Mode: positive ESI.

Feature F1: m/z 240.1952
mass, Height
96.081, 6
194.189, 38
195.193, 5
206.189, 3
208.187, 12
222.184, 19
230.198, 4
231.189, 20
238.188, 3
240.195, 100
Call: Ion formula probably C14H26NO2+. Confidence 0.66. Observed at 6.3 min.
Fragment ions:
- 222.184 C14H24NO+ (loss of H2O)
- 194.189 C13H24N+ (loss of CH2O2)
- 96.081 C6H10N+

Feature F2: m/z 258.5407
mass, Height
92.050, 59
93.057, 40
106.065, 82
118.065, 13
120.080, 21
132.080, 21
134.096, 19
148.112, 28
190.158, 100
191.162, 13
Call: Unassigned. Observed at 6.5 min.

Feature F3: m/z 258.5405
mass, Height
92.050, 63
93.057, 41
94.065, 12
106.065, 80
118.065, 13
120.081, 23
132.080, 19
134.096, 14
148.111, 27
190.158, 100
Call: Unassigned. Observed at 6.4 min.

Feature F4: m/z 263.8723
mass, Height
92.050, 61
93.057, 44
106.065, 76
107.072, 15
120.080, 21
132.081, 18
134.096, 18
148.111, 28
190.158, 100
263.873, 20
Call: No annotation. Observed at 6.4 min.

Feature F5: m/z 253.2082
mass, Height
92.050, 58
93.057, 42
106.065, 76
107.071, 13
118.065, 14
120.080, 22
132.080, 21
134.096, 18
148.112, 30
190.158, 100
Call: No annotation. Observed at 6.6 min.

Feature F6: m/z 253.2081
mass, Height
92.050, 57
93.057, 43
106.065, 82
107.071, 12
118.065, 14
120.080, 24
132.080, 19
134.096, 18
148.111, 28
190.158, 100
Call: No annotation. Observed at 6.5 min.

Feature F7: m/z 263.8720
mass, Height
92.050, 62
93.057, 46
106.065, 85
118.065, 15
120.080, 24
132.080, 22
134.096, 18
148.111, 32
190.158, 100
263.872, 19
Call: No confident match or formula. Observed at 6.5 min.

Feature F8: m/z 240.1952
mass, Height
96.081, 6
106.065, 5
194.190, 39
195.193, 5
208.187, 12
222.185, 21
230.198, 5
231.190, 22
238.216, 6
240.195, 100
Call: Ion formula probably C14H26NO2+. Confidence 0.66. Observed at 6.4 min.
Fragment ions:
- 222.185 C14H24NO+ (loss of H2O)
- 194.190 C13H24N+ (loss of CH2O2)
- 106.065 C7H8N+
- 96.081 C6H10N+

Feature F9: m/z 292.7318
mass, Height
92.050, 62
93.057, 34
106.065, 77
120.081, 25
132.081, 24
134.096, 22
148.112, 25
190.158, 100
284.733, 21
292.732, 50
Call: By mass alone: 92.050 C6H6N+. Observed at 6.5 min.

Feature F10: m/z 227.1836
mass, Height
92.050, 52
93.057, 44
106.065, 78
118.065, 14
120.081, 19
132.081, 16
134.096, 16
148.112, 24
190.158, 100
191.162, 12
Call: No confident match or formula. Observed at 6.6 min.

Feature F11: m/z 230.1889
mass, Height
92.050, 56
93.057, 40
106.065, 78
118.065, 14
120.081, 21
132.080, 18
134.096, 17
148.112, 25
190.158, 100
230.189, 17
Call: C16H24N+; most likely C16H23N as [M+H]+. No structure assigned. Confidence 0.74. Observed at 6.6 min.
Fragment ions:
- 118.065 C8H8N+
- 106.065 C7H8N+
- 93.057 C6H7N+•
- 92.050 C6H6N+

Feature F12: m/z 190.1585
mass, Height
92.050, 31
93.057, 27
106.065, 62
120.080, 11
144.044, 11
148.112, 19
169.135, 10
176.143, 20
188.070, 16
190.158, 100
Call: C13H20N+; most likely C13H19N as [M+H]+. No structure assigned. Likely class: Pyridines and derivatives. Confidence 0.72. Observed at 6.4 min.
Chance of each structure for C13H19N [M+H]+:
- 3-oct-7-enylpyridine, C=CCCCCCCc1cccnc1: 0.17
- 2-oct-7-enylpyridine, C=CCCCCCCc1ccccn1: 0.07
- 3-(5-cyclopropylpentyl)pyridine, c1cncc(CCCCCC2CC2)c1: 0.03
- none of these: 0.73
Fragment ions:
- 106.065 C7H8N+ (loss of C6H12)
- 93.057 C6H7N+•
- 92.050 C6H6N+ (loss of C7H14)

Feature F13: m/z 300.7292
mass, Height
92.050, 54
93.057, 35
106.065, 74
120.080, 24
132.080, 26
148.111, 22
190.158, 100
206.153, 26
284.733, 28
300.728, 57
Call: By mass alone: 92.050 C6H6N+. Observed at 6.5 min.

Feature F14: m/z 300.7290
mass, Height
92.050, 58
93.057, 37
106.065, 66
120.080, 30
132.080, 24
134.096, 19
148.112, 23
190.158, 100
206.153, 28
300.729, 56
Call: By mass alone: 92.050 C6H6N+. Observed at 6.5 min.

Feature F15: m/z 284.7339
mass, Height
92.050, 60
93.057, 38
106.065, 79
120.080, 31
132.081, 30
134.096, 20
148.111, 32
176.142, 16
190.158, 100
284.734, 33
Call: Not annotated. Observed at 6.4 min.

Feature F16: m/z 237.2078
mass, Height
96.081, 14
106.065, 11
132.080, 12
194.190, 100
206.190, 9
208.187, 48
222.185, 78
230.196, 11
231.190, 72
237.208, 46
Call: By mass alone: 106.065 C7H8N+, 96.081 C6H10N+. Observed at 6.3 min.

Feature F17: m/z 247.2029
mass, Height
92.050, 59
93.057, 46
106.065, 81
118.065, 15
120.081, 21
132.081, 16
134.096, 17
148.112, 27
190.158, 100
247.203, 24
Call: No confident match or formula. Observed at 6.4 min.

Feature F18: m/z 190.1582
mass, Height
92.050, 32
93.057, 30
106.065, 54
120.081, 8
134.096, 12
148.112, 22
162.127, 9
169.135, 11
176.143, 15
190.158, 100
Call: C13H20N+; most likely C13H19N as [M+H]+. No structure assigned. Likely class: Pyridines and derivatives. Confidence 0.73. Observed at 6.4 min.
Chance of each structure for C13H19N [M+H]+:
- 3-oct-7-enylpyridine, C=CCCCCCCc1cccnc1: 0.17
- 2-oct-7-enylpyridine, C=CCCCCCCc1ccccn1: 0.07
- 3-(5-cyclopropylpentyl)pyridine, c1cncc(CCCCCC2CC2)c1: 0.03
- none of these: 0.73
Fragment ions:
- 106.065 C7H8N+ (loss of C6H12)
- 93.057 C6H7N+•
- 92.050 C6H6N+ (loss of C7H14)

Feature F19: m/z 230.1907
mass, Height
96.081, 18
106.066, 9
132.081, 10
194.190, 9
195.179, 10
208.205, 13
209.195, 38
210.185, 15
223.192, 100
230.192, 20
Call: Ion formula C16H24N+; adduct and structure open. This scan alone may not settle the call. Much of the strong signal is not assigned to this ion. Observed at 6.3 min.

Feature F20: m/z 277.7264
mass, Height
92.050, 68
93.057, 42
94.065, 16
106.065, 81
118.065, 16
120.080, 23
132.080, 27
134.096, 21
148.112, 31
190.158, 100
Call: Unknown. Observed at 6.5 min.

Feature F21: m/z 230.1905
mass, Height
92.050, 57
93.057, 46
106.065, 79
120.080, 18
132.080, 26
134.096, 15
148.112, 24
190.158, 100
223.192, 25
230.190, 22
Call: C16H24N+; most likely C16H23N as [M+H]+. No structure assigned. Confidence 0.73. Observed at 6.4 min.
Fragment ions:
- 106.065 C7H8N+
- 93.057 C6H7N+•
- 92.050 C6H6N+

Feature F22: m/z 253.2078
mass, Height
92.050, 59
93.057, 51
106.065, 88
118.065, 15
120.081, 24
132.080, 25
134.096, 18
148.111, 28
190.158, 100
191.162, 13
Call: Unknown. Observed at 6.6 min.

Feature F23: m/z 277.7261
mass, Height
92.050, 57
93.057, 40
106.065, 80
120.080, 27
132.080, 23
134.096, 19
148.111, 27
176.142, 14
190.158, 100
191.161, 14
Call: Unknown. Observed at 6.5 min.

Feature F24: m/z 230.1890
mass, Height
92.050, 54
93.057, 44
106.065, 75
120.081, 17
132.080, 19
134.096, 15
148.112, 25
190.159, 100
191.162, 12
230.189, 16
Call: C16H24N+; most likely C16H23N as [M+H]+. No structure assigned. Confidence 0.74. Observed at 6.6 min.
Fragment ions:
- 106.065 C7H8N+
- 93.057 C6H7N+•
- 92.050 C6H6N+

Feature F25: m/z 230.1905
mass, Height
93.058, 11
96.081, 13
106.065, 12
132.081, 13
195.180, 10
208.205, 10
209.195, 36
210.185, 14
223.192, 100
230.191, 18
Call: Ion formula C16H24N+; adduct and structure open. This scan alone may not settle the call. Much of the strong signal is not assigned to this ion. Observed at 6.3 min.

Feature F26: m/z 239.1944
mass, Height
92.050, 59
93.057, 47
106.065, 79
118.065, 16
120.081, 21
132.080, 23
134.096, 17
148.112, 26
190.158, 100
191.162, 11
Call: No annotation. Observed at 6.6 min.

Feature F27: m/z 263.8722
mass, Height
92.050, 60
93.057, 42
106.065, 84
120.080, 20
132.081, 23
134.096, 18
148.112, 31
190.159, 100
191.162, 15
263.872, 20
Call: Not annotated. Observed at 6.5 min.

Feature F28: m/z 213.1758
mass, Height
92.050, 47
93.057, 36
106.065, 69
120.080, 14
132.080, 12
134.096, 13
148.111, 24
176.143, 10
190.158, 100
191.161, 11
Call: Unknown. Observed at 6.5 min.

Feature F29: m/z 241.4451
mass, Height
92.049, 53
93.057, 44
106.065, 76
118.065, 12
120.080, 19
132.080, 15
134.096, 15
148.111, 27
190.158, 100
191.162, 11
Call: No confident match or formula. Observed at 6.5 min.

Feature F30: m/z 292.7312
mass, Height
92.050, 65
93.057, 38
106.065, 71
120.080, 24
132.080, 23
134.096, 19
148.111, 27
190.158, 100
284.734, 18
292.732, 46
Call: By mass alone: 92.050 C6H6N+. Observed at 6.4 min.

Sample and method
Organism: Lamellodysidea (sponge)
Study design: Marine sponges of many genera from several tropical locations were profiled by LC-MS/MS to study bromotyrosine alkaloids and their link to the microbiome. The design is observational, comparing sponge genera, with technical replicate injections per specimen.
Sample metadata: setting: Solomon Islands; material: frozen sponge tissue; method: C18 reversed phase, positive ESI, Bruker ImpactII Qq-TOF; extract: dichloromethane-methanol (1:1)
Title: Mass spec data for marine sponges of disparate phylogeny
